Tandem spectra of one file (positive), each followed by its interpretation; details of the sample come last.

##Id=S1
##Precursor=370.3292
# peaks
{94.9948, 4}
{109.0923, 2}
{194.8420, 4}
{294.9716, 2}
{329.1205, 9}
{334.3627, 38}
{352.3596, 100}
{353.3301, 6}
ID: Composition C22H44NO3+; not identified further. This scan alone may not settle the call. Much of the strong signal is not assigned to this ion. Retention time: 33.5 min.

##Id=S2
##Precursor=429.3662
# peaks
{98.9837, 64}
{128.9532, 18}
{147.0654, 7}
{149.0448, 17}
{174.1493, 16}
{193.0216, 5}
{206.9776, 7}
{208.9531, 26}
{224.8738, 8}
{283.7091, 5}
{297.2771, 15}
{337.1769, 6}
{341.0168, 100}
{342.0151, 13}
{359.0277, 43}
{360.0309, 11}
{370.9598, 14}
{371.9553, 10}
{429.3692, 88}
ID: Likely siloxane background ion. Retention time: 33.6 min.

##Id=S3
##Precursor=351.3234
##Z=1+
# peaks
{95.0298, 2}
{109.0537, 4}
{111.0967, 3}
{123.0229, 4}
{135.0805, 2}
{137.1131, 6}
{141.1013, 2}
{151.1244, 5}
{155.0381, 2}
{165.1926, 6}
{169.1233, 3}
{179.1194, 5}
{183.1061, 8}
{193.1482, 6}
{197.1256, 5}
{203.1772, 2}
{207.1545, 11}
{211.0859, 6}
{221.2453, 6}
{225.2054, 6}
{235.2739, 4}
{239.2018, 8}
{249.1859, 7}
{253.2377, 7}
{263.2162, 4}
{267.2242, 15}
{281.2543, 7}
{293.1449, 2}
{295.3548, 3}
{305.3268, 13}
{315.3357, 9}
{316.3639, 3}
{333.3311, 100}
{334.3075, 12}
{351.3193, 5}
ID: Composition C23H43O2+; not identified further. This scan alone may not settle the call. Much of the strong signal is not assigned to this ion. Retention time: 34.0 min.

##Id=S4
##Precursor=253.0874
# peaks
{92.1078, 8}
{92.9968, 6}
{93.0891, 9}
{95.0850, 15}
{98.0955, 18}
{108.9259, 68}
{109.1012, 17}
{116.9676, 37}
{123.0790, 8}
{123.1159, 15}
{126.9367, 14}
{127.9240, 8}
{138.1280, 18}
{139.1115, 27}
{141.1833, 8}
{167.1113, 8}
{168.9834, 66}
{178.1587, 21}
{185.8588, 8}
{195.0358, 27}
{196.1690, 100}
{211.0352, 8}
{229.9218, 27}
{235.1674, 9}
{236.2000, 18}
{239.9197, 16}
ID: Fragments with one fitting formula: 139.1115 C9H15O+, 123.1159 C9H15+, 109.1012 C8H13+. Retention time: 34.1 min.

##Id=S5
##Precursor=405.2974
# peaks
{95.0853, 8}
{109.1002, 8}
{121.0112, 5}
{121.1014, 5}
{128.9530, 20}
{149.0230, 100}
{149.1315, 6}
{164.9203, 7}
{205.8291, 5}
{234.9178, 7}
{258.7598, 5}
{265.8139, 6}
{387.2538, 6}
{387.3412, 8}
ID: Ion formula probably C25H41O4+. This scan alone may not settle the call. Retention time: 34.3 min.

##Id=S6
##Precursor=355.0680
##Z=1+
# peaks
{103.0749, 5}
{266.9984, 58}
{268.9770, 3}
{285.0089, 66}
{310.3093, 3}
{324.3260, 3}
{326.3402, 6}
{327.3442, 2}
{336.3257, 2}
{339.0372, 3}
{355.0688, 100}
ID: Likely siloxane background ion. Retention time: 34.3 min.

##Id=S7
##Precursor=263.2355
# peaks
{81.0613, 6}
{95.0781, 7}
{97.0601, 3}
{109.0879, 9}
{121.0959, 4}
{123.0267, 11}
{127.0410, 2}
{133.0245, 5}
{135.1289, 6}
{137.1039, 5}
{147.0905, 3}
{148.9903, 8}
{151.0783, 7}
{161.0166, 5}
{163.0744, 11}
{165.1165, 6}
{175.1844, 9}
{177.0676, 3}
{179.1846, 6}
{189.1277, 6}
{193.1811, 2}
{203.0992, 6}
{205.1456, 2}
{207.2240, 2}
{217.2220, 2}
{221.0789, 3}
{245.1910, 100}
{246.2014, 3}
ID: Composition C18H31O+; not identified further. This scan alone may not settle the call. Much of the strong signal is not assigned to this ion. Retention time: 34.4 min.

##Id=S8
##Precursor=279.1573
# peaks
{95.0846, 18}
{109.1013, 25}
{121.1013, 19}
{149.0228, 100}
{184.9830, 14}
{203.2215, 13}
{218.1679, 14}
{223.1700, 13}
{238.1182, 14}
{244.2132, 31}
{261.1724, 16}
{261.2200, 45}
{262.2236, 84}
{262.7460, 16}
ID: Fragment formulas: 149.0228 C8H5O3+, 121.1013 C9H13+, 109.1013 C8H13+, 95.0846 C7H11+. C16H23O4+; most likely C16H22O4 as [M+H]+. No structure assigned. Retention time: 34.5 min.

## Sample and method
Sample origin: Homo sapiens
Mass spectrometer: LTQ Orbitrap Velos
Preparation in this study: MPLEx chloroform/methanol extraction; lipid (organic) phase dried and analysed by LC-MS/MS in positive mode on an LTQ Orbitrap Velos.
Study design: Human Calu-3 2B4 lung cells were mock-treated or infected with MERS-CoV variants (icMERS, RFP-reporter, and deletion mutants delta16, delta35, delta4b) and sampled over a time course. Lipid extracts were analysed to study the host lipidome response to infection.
Method: lipidomics, positive mode
Time: 24 hours
Material: Calu-3 2B4 cells
Treatment: MERS-CoV delta16 mutant infection
Study: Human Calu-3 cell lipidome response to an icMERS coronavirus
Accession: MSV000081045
